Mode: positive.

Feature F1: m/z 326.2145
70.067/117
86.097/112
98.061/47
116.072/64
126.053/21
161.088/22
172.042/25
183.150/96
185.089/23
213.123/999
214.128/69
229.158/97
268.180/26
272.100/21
Tentative composition C21H28NO2+. This scan alone may not settle the call. Some main peaks are unassigned, so the spectrum may be mixed. Observed at 122 s.

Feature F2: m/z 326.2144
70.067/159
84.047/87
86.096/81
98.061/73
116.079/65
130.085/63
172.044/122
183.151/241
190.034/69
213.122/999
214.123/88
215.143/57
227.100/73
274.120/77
Tentative composition C21H28NO2+. This scan alone may not settle the call. Some main peaks are unassigned, so the spectrum may be mixed. Observed at 116 s.

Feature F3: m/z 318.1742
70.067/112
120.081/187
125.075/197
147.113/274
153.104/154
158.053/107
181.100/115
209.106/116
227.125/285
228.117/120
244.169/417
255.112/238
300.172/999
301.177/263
Tentative composition C18H24NO4+. This scan alone may not settle the call. Some main peaks are unassigned, so the spectrum may be mixed. Observed at 131 s.

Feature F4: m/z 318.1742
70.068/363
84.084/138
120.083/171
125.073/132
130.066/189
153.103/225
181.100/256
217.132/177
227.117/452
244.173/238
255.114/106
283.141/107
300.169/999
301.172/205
Tentative composition C18H24NO4+. This scan alone may not settle the call. Some main peaks are unassigned, so the spectrum may be mixed. Observed at 126 s.

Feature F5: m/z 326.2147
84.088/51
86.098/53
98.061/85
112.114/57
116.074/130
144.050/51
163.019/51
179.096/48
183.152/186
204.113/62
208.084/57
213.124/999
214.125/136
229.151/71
Tentative composition C21H28NO2+. This scan alone may not settle the call. Some main peaks are unassigned, so the spectrum may be mixed. Observed at 112 s.

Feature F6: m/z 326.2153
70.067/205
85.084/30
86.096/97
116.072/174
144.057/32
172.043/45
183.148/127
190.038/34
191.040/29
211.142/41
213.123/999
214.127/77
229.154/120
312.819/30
Tentative composition C21H28NO2+. This scan alone may not settle the call. Some main peaks are unassigned, so the spectrum may be mixed. Observed at 124 s.

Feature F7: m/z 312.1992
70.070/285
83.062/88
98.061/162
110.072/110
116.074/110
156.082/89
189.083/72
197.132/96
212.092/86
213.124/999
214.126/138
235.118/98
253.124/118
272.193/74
Tentative composition C20H26NO2+. This scan alone may not settle the call. Some main peaks are unassigned, so the spectrum may be mixed. Observed at 112 s.

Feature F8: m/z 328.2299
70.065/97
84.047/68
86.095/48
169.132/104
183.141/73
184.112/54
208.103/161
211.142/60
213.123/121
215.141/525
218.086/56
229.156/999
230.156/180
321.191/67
Tentative composition C21H30NO2+. This spectrum alone may not be enough to confirm it. Some main peaks are unassigned, so the spectrum may be mixed. Observed at 131 s.

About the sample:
Organism: Pseudomonas aeruginosa
Acquired on: microTOF LC
Strain: PA14
Genotype: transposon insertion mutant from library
Extract: ethyl acetate/methanol
Data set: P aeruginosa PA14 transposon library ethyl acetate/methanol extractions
Keywords: proteomics
